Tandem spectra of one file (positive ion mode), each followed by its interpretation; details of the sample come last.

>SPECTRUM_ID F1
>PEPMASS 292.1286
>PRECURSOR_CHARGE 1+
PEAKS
MZ 60.045 relInt 173 ann C2H6NO+
MZ 70.029 relInt 27
MZ 70.065 relInt 95 ann C4H8N+
MZ 72.081 relInt 36
MZ 84.081 relInt 20
MZ 86.096 relInt 98 ann C5H12N+
MZ 110.071 relInt 23
MZ 115.050 relInt 102 ann C4H7N2O2+ loss of C10H11NO2
MZ 129.102 relInt 20
MZ 130.065 relInt 76 ann C9H8N+ loss of C5H10N2O4
MZ 132.081 relInt 97 ann C9H10N+ loss of C5H8N2O4
MZ 144.081 relInt 35
MZ 146.060 relInt 110 ann C9H8NO+ loss of C5H10N2O3
MZ 155.070 relInt 21
MZ 159.092 relInt 64 ann C10H11N2+ loss of C4H7NO4
MZ 170.060 relInt 25
MZ 174.103 relInt 63 ann C10H12N3+ loss of C4H6O4
MZ 187.087 relInt 40 ann C11H11N2O+ loss of C3H7NO3
MZ 188.071 relInt 999 ann C11H10NO2+ loss of C3H8N2O2
MZ 189.074 relInt 50
MZ 205.097 relInt 462 ann C11H13N2O2+ loss of C3H5NO2
MZ 206.101 relInt 25
MZ 245.092 relInt 29
MZ 246.123 relInt 117 ann C13H16N3O2+ loss of CH2O2
MZ 274.119 relInt 33
MZ 292.128 relInt 176 ann precursor
Likely NC(CO)C(=O)NC(Cc1c[nH]c2ccccc12)C(=O)O or a close isomer (C14H17N3O4, [M+H]+). Class: Carboxylic acids and derivatives. Observed at 85 s.
Candidates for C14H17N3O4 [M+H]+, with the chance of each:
  NC(CO)C(=O)NC(Cc1c[nH]c2ccccc12)C(=O)O: 0.73
  other: 0.27

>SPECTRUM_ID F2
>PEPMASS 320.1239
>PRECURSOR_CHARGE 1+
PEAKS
MZ 70.065 relInt 150 ann C4H8N+
MZ 72.081 relInt 91 ann C4H10N+
MZ 76.076 relInt 124 ann C3H10NO+
MZ 86.096 relInt 142 ann C5H12N+
MZ 88.039 relInt 121 ann C3H6NO2+
MZ 110.071 relInt 69 ann C5H8N3+
MZ 116.071 relInt 54 ann C5H10NO2+
MZ 120.081 relInt 46 ann C8H10N+
MZ 129.102 relInt 57 ann C6H13N2O+ loss of C9H5NO4
MZ 130.065 relInt 280 ann C9H8N+ loss of C6H10N2O5
MZ 132.081 relInt 96 ann C9H10N+ loss of C6H8N2O5
MZ 143.045 relInt 145 ann C5H7N2O3+ loss of C10H11NO2
MZ 146.060 relInt 149 ann C9H8NO+ loss of C6H10N2O4
MZ 158.084 relInt 49
MZ 159.092 relInt 100 ann C10H11N2+ loss of C5H7NO5
MZ 170.060 relInt 42 ann C11H8NO+ loss of C4H10N2O4
MZ 173.092 relInt 73 ann C7H13N2O3+ loss of C8H5NO2
MZ 173.128 relInt 45
MZ 174.132 relInt 43
MZ 188.070 relInt 999 ann C11H10NO2+ loss of C4H8N2O3
MZ 189.074 relInt 65
MZ 205.097 relInt 250 ann C11H13N2O2+ loss of C4H5NO3
MZ 243.076 relInt 101 ann C13H11N2O3+ loss of C2H7NO2
MZ 260.103 relInt 64 ann C13H14N3O3+ loss of C2H4O2
MZ 274.118 relInt 140 ann C14H16N3O3+ loss of CH2O2
MZ 285.086 relInt 138 ann C15H13N2O4+ loss of H2O + NH3
MZ 302.113 relInt 96 ann C15H16N3O4+ loss of H2O
MZ 320.124 relInt 111 ann precursor
Likely aspartyltryptophan, NC(CC(=O)O)C(=O)NC(Cc1c[nH]c2ccccc12)C(=O)O or a close isomer (C15H17N3O5, [M+H]+). Class: Carboxylic acids and derivatives. Observed at 89 s.
Candidates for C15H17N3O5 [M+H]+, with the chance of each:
  aspartyltryptophan, NC(CC(=O)O)C(=O)NC(Cc1c[nH]c2ccccc12)C(=O)O: 0.71
  NC(CC(=O)NC(Cc1c[nH]c2ccccc12)C(=O)O)C(=O)O: 0.03
  other: 0.26

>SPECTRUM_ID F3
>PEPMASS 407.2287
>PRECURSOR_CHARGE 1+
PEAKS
MZ 69.070 relInt 23
MZ 70.065 relInt 177 ann C4H8N+
MZ 72.081 relInt 81 ann C4H10N+
MZ 84.044 relInt 113 ann C4H6NO+
MZ 84.081 relInt 40
MZ 86.096 relInt 795 ann C5H12N+
MZ 101.071 relInt 68 ann C4H9N2O+
MZ 102.055 relInt 23
MZ 110.071 relInt 49 ann C5H8N3+
MZ 120.081 relInt 658 ann C8H10N+
MZ 121.084 relInt 25
MZ 129.102 relInt 55 ann C6H13N2O+
MZ 130.050 relInt 503 ann C5H8NO3+
MZ 147.076 relInt 999 ann C5H11N2O3+
MZ 148.080 relInt 21
MZ 233.165 relInt 350 ann C14H21N2O+ loss of C6H10N2O4
MZ 234.168 relInt 21
MZ 260.161 relInt 41 ann C11H22N3O4+ loss of C9H9NO
MZ 261.159 relInt 86 ann C15H21N2O2+ loss of C5H10N2O3
MZ 277.117 relInt 21
MZ 294.144 relInt 103 ann C14H20N3O4+ loss of C6H11NO
MZ 407.234 relInt 55 ann precursor
Tentatively Leu-Phe-Gln, CC(C)CC(N)C(=O)NC(Cc1ccccc1)C(=O)NC(CCC(N)=O)C(=O)O or a related isomer (C20H30N4O5, [M+H]+). Class: Polypeptides. Observed at 89 s.
Candidates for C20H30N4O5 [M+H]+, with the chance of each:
  Leu-Phe-Gln, CC(C)CC(N)C(=O)NC(Cc1ccccc1)C(=O)NC(CCC(N)=O)C(=O)O: 0.21
  Ile-Phe-Gln, CCC(C)C(N)C(=O)NC(Cc1ccccc1)C(=O)NC(CCC(N)=O)C(=O)O: 0.18
  other: 0.61

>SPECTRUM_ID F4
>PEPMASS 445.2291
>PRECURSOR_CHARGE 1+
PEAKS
MZ 70.065 relInt 731 ann C4H8N+
MZ 72.081 relInt 250 ann C4H10N+
MZ 74.060 relInt 41 ann C3H8NO+
MZ 84.044 relInt 55 ann C4H6NO+
MZ 86.096 relInt 999 ann C5H12N+
MZ 87.100 relInt 30
MZ 90.055 relInt 70 ann C3H8NO2+
MZ 102.055 relInt 32
MZ 116.071 relInt 62 ann C5H10NO2+
MZ 136.076 relInt 29
MZ 144.066 relInt 76 ann C6H10NO3+
MZ 155.081 relInt 40 ann C7H11N2O2+
MZ 173.128 relInt 31
MZ 185.165 relInt 125 ann C10H21N2O+
MZ 189.087 relInt 56 ann C7H13N2O4+
MZ 199.180 relInt 260 ann C11H23N2O+
MZ 201.087 relInt 292 ann C8H13N2O4+
MZ 201.123 relInt 49 ann C9H17N2O3+
MZ 213.160 relInt 84 ann C11H21N2O2+
MZ 215.139 relInt 33
MZ 216.098 relInt 50 ann C8H14N3O4+
MZ 217.082 relInt 28
MZ 219.098 relInt 66 ann C8H15N2O5+
MZ 227.175 relInt 120 ann C12H23N2O2+
MZ 229.155 relInt 751 ann C11H21N2O3+
MZ 230.158 relInt 51
MZ 233.113 relInt 80 ann C9H17N2O5+
MZ 243.134 relInt 31
Likely formula C19H32N4O8 ([M+H]+, ion C19H33N4O8+). Observed at 94 s.

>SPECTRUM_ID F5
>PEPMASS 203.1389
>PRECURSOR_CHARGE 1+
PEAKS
MZ 60.045 relInt 27
MZ 70.065 relInt 201 ann C4H8N+ loss of C5H11NO3
MZ 84.081 relInt 24
MZ 86.096 relInt 999 ann C5H12N+ loss of C4H7NO3
MZ 87.100 relInt 22
MZ 112.112 relInt 93 ann C7H14N+ loss of C2H5NO3
MZ 126.055 relInt 20
MZ 129.139 relInt 118 ann C7H17N2+ loss of C2H2O3
MZ 138.055 relInt 27
MZ 143.118 relInt 549 ann C7H15N2O+ loss of C2H4O2
MZ 146.118 relInt 576 ann C7H16NO2+ loss of C2H3NO
MZ 171.112 relInt 29
MZ 203.139 relInt 35 ann precursor
Tentatively methyl (2S)-2-[(2-aminoacetyl)amino]-4-methylpentanoate, COC(=O)C(CC(C)C)NC(=O)CN or a related isomer (C9H18N2O3, [M+H]+). Class: Carboxylic acids and derivatives. Observed at 96 s.
Candidates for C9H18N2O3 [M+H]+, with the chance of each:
  methyl (2S)-2-[(2-aminoacetyl)amino]-4-methylpentanoate, COC(=O)C(CC(C)C)NC(=O)CN: 0.65
  methyl (2S,3S)-2-[(2-aminoacetyl)amino]-3-methylpentanoate, CCC(C)C(NC(=O)CN)C(=O)OC: 0.03
  other: 0.32

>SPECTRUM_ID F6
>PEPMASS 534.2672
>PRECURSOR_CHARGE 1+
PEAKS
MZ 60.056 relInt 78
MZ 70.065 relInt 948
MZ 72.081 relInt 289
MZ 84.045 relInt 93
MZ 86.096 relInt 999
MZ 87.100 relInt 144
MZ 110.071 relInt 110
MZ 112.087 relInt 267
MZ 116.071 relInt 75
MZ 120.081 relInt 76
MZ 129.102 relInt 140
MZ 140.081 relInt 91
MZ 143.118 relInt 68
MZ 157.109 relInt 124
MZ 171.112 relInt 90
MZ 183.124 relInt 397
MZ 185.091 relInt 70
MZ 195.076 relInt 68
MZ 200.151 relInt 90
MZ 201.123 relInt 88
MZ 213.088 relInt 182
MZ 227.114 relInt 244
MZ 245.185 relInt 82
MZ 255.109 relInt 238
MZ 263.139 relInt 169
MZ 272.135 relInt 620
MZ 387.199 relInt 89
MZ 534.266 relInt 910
Ranked ion formulas (unconfirmed): C21H37FN7O8+ (score 0.54, explains 96%). If right, neutral C21H36FN7O8, [M+H]+. If C21H37FN7O8+: peaks explained: 263.139 C14H19N2O3+, 255.109 C10H15N4O4+, 201.123 C9H17N2O3+, 200.151 C8H18N5O+, 195.076 C9H11N2O3+, 185.091 C8H13N2O3+, 171.112 C8H15N2O2+, 157.109 C6H13N4O+, 143.118 C7H15N2O+, 140.081 C6H10N3O+, 129.102 C6H13N2O+, 120.081 C8H10N+, 116.071 C5H10NO2+, 112.087 C5H10N3+, 110.071 C5H8N3+, 86.096 C5H12N+, 84.045 C4H6NO+, 72.081 C4H10N+, 70.065 C4H8N+. Observed at 96 s.

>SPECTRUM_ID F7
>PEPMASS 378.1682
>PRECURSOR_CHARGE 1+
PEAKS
MZ 56.050 relInt 37
MZ 69.070 relInt 42 ann C5H9+
MZ 70.065 relInt 858 ann C4H8N+
MZ 72.081 relInt 82 ann C4H10N+
MZ 74.060 relInt 46 ann C3H8NO+
MZ 84.044 relInt 40
MZ 86.096 relInt 999 ann C5H12N+
MZ 88.039 relInt 44 ann C3H6NO2+
MZ 104.053 relInt 74 ann C4H10NS+
MZ 120.081 relInt 66 ann C8H10N+
MZ 133.032 relInt 47 ann C5H9O2S+
MZ 136.076 relInt 180 ann C8H10NO+
MZ 150.058 relInt 177 ann C5H12NO2S+
MZ 155.118 relInt 43 ann C8H15N2O+
MZ 159.092 relInt 52 ann C10H11N2+
MZ 183.113 relInt 102 ann C9H15N2O2+ loss of C6H13NO4S
MZ 188.071 relInt 93 ann C11H10NO2+ loss of C4H18N2O4S
MZ 200.141 relInt 65
MZ 201.123 relInt 320 ann C9H17N2O3+ loss of C6H11NO3S
MZ 205.097 relInt 36
MZ 215.139 relInt 472 ann C10H19N2O3+ loss of C5H9NO3S
MZ 219.116 relInt 37
MZ 229.118 relInt 162 ann C10H17N2O4+ loss of C5H11NO2S
MZ 231.097 relInt 120 ann C9H15N2O5+ loss of C6H13NOS
MZ 233.129 relInt 71 ann C13H17N2O2+ loss of C2H11NO4S
MZ 261.123 relInt 63 ann C14H17N2O3+ loss of CH11NO3S
MZ 265.085 relInt 120 ann C9H17N2O5S+ loss of C6H11NO
MZ 323.196 relInt 38
Likely formula C15H27N3O6S ([M+H]+, ion C15H28N3O6S+). Class: Polypeptides. Observed at 97 s.
Candidates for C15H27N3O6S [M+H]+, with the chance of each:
  Ile-Asp-Met, CCC(C)C(N)C(=O)NC(CC(=O)O)C(=O)NC(CCSC)C(=O)O: 0.07
  Leu-Asp-Met, CSCCC(NC(=O)C(CC(=O)O)NC(=O)C(N)CC(C)C)C(=O)O: 0.04
  other: 0.89

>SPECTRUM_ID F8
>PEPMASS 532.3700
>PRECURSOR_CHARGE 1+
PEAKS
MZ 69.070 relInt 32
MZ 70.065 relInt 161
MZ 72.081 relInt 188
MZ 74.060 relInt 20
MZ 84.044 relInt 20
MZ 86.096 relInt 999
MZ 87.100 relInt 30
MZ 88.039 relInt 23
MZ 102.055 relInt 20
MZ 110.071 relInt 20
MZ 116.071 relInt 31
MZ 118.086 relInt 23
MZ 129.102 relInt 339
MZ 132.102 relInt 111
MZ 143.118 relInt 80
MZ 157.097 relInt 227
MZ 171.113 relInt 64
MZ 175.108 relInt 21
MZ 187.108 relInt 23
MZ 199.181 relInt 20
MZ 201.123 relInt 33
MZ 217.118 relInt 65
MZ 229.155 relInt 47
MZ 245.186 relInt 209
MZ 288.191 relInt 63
Low-mass fragments fit 171.113 C8H15N2O2+, 157.097 C7H13N2O2+, 143.118 C7H15N2O+, 132.102 C6H14NO2+, 129.102 C6H13N2O+, 86.096 C5H12N+, 72.081 C4H10N+, 70.065 C4H8N+. Observed at 98 s.

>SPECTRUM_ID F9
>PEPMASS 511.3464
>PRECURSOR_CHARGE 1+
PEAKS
MZ 70.065 relInt 180 ann C4H8N+
MZ 72.081 relInt 33
MZ 75.055 relInt 21
MZ 86.096 relInt 86 ann C5H12N+
MZ 110.071 relInt 21
MZ 116.070 relInt 30
MZ 154.084 relInt 134 ann C6H13NNaO2+
MZ 155.081 relInt 21
MZ 169.061 relInt 24
MZ 183.149 relInt 117 ann C10H19N2O+
MZ 186.087 relInt 50 ann C7H12N3O3+
MZ 211.144 relInt 48 ann C11H19N2O2+
MZ 267.168 relInt 999 ann C12H24N2NaO3+
MZ 268.170 relInt 50
Ion formula probably C24H48N4NaO6+. This ion alone may not settle the call. Observed at 99 s.

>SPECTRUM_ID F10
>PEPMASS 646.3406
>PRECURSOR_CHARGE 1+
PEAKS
MZ 70.065 relInt 761 ann C4H8N+
MZ 72.081 relInt 215 ann C4H10N+
MZ 74.060 relInt 492 ann C3H8NO+
MZ 84.044 relInt 69 ann C4H6NO+
MZ 86.096 relInt 601 ann C5H12N+
MZ 87.055 relInt 77 ann C3H7N2O+
MZ 101.071 relInt 66 ann C4H9N2O+
MZ 116.071 relInt 124 ann C5H10NO2+
MZ 171.076 relInt 74 ann C7H11N2O3+
MZ 181.061 relInt 134 ann C8H9N2O3+
MZ 185.092 relInt 67 ann C8H13N2O3+
MZ 187.108 relInt 67 ann C8H15N2O3+
MZ 187.144 relInt 63 ann C9H19N2O2+
MZ 188.103 relInt 148 ann C7H14N3O3+
MZ 198.087 relInt 209 ann C8H12N3O3+
MZ 199.071 relInt 122 ann C8H11N2O4+
MZ 215.139 relInt 77 ann C10H19N2O3+
MZ 216.098 relInt 757 ann C8H14N3O4+
MZ 217.118 relInt 664 ann C9H17N2O4+
MZ 229.154 relInt 104 ann C11H21N2O3+
MZ 255.108 relInt 118
MZ 281.124 relInt 572
MZ 282.104 relInt 89 ann C7H16N5O7+
MZ 299.134 relInt 999
MZ 317.145 relInt 154
MZ 412.219 relInt 565
MZ 413.222 relInt 62
MZ 430.230 relInt 87
Ion formula probably C27H48N7O11+. Observed at 99 s.

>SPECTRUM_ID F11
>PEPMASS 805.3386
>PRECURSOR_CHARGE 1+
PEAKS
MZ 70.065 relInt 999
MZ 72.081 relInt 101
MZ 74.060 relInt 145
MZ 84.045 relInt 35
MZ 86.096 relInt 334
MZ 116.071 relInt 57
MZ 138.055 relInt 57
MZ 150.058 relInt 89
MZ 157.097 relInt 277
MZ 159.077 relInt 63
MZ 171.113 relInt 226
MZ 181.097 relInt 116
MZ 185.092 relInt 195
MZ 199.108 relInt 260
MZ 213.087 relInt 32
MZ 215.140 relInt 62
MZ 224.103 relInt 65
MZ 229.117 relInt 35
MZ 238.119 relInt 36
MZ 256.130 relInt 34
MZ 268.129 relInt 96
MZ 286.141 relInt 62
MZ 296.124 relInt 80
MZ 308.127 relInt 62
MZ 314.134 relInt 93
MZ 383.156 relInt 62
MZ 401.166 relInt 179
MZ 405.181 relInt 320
Low-mass fragments fit 171.113 C8H15N2O2+, 159.077 C6H11N2O3+, 157.097 C7H13N2O2+, 138.055 C7H8NO2+, 116.071 C5H10NO2+, 86.096 C5H12N+, 74.060 C3H8NO+, 72.081 C4H10N+, 70.065 C4H8N+. Observed at 100 s.

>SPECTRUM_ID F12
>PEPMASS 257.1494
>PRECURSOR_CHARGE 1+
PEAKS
MZ 69.070 relInt 35
MZ 70.065 relInt 120 ann C4H8N+ loss of C8H13NO4
MZ 72.081 relInt 65 ann C4H10N+ loss of C8H11NO4
MZ 84.044 relInt 436 ann C4H6NO+ loss of C8H15NO3
MZ 84.081 relInt 48 ann C5H10N+ loss of C7H11NO4
MZ 86.096 relInt 999 ann C5H12N+ loss of C7H9NO4
MZ 87.100 relInt 34
MZ 89.060 relInt 38
MZ 102.091 relInt 27
MZ 104.107 relInt 34
MZ 110.071 relInt 54
MZ 112.112 relInt 37
MZ 116.070 relInt 49 ann C5H10NO2+ loss of C7H11NO2
MZ 120.081 relInt 58 ann C8H10N+ loss of C4H11NO4
MZ 129.066 relInt 59 ann C5H9N2O2+ loss of C7H12O2
MZ 129.102 relInt 28
MZ 140.107 relInt 89 ann C8H14NO+ loss of C4H7NO3
MZ 141.066 relInt 47 ann C6H9N2O2+ loss of C6H12O2
MZ 146.118 relInt 449 ann C7H16NO2+ loss of C5H5NO2
MZ 156.077 relInt 42
MZ 197.128 relInt 539 ann C10H17N2O2+ loss of C2H4O2
MZ 198.132 relInt 27
MZ 225.123 relInt 40 ann C11H17N2O3+ loss of CH4O
MZ 239.149 relInt 28
MZ 257.149 relInt 109 ann precursor
Likely formula C12H20N2O4 ([M+H]+, ion C12H21N2O4+). Observed at 103 s.
Candidates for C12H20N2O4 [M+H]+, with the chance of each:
  Pyroglutamylleucine methyl ester, COC(=O)C(CC(C)C)NC(=O)C1CCC(=O)N1: 0.18
  other: 0.82

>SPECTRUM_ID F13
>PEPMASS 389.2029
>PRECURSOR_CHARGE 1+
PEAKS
MZ 60.045 relInt 195 ann C2H6NO+
MZ 70.065 relInt 308 ann C4H8N+
MZ 72.081 relInt 124 ann C4H10N+
MZ 84.044 relInt 83 ann C4H6NO+
MZ 86.060 relInt 52 ann C4H8NO+
MZ 86.096 relInt 999 ann C5H12N+
MZ 87.055 relInt 47 ann C3H7N2O+
MZ 102.055 relInt 77 ann C4H8NO2+
MZ 110.071 relInt 71 ann C5H8N3+
MZ 114.055 relInt 114 ann C5H8NO2+
MZ 117.066 relInt 59 ann C4H9N2O2+
MZ 132.102 relInt 261 ann C6H14NO2+
MZ 143.118 relInt 185 ann C7H15N2O+
MZ 145.061 relInt 115 ann C5H9N2O3+
MZ 146.118 relInt 81 ann C7H16NO2+
MZ 159.092 relInt 45 ann C10H11N2+
MZ 170.060 relInt 92 ann C11H8NO+
MZ 171.113 relInt 47 ann C8H15N2O2+
MZ 173.128 relInt 228 ann C8H17N2O2+
MZ 183.076 relInt 103 ann C8H11N2O3+
MZ 187.144 relInt 94 ann C9H19N2O2+
MZ 189.123 relInt 298 ann C8H17N2O3+
MZ 201.123 relInt 109 ann C9H17N2O3+ loss of C7H12N2O4
MZ 203.103 relInt 83 ann C8H15N2O4+ loss of C8H14N2O3
MZ 212.103 relInt 88 ann C9H14N3O3+ loss of C7H15NO4
MZ 240.098 relInt 157 ann C10H14N3O4+ loss of C6H15NO3
MZ 244.092 relInt 43 ann C9H14N3O5+ loss of C7H15NO2
MZ 276.155 relInt 97 ann C11H22N3O5+ loss of C5H7NO2
Ion formula probably C16H29N4O7+. Observed at 103 s.

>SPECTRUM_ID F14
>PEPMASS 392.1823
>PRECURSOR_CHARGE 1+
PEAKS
MZ 70.065 relInt 999 ann C4H8N+
MZ 72.081 relInt 58 ann C4H10N+
MZ 84.044 relInt 71 ann C4H6NO+
MZ 86.096 relInt 476 ann C5H12N+
MZ 102.055 relInt 58 ann C4H8NO2+
MZ 110.071 relInt 35
MZ 116.071 relInt 206 ann C5H10NO2+
MZ 120.081 relInt 319 ann C8H10N+
MZ 132.102 relInt 52 ann C6H14NO2+
MZ 136.076 relInt 93 ann C8H10NO+
MZ 149.023 relInt 65 ann C8H5O3+
MZ 150.058 relInt 33
MZ 166.086 relInt 199 ann C9H12NO2+
MZ 167.081 relInt 68 ann C8H11N2O2+
MZ 181.097 relInt 154 ann C9H13N2O2+
MZ 183.149 relInt 61 ann C10H19N2O+
MZ 209.092 relInt 123 ann C10H13N2O3+ loss of C6H17NO3S
MZ 211.144 relInt 57 ann C11H19N2O2+ loss of C5H11NO4S
MZ 215.139 relInt 107 ann C10H19N2O3+ loss of C6H11NO3S
MZ 217.134 relInt 37
MZ 231.113 relInt 35
MZ 233.165 relInt 27
MZ 243.133 relInt 72 ann C11H19N2O4+ loss of C5H11NO2S
MZ 245.110 relInt 42 ann C14H17N2S+ loss of C2H13NO6
MZ 249.160 relInt 36
MZ 261.090 relInt 28
MZ 263.138 relInt 30
MZ 279.133 relInt 420 ann C14H19N2O4+ loss of C2H11NO2S
Tentatively Glu-Leu-Met, CSCCC(NC(=O)C(CC(C)C)NC(=O)C(N)CCC(=O)O)C(=O)O or a related isomer (C16H29N3O6S, [M+H]+). This scan alone may not settle the call. Observed at 104 s.
Candidates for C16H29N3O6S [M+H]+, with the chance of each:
  Glu-Leu-Met, CSCCC(NC(=O)C(CC(C)C)NC(=O)C(N)CCC(=O)O)C(=O)O: 0.30
  other: 0.70

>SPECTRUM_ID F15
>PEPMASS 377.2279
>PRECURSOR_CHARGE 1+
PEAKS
MZ 56.050 relInt 22
MZ 70.065 relInt 999 ann C4H8N+
MZ 72.081 relInt 64 ann C4H10N+
MZ 86.096 relInt 201 ann C5H12N+
MZ 88.039 relInt 62 ann C3H6NO2+
MZ 96.044 relInt 31
MZ 104.053 relInt 40
MZ 110.071 relInt 24
MZ 116.071 relInt 86 ann C5H10NO2+
MZ 120.081 relInt 232 ann C8H10N+
MZ 125.071 relInt 62 ann C6H9N2O+
MZ 150.058 relInt 33
MZ 164.107 relInt 99 ann C10H14NO+
MZ 166.086 relInt 100 ann C9H12NO2+
MZ 166.122 relInt 23
MZ 167.081 relInt 63 ann C8H11N2O2+
MZ 171.076 relInt 51 ann C7H11N2O3+
MZ 185.092 relInt 467 ann C8H13N2O3+ loss of C9H20O4
MZ 196.060 relInt 46 ann C9H10NO4+ loss of C8H23NO3
MZ 200.128 relInt 80 ann C10H18NO3+ loss of C7H15NO4
MZ 201.123 relInt 129 ann C9H17N2O3+ loss of C8H16O4
MZ 213.087 relInt 178
MZ 219.079 relInt 31
MZ 263.139 relInt 271 ann C14H19N2O3+ loss of C3H14O4
MZ 301.117 relInt 83
MZ 323.196 relInt 216 ann C17H27N2O4+ loss of 3 H2O
MZ 343.129 relInt 57
MZ 360.156 relInt 26
Likely formula C17H32N2O7 ([M+H]+, ion C17H33N2O7+). This scan alone may not settle the call. Observed at 105 s.

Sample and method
Source given for the study: environmental samples
Instrument: Q Exactive
Preparation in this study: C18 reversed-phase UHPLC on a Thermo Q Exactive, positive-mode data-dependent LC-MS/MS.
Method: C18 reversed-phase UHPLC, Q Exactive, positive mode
Project: EMP 500 Metabolomics
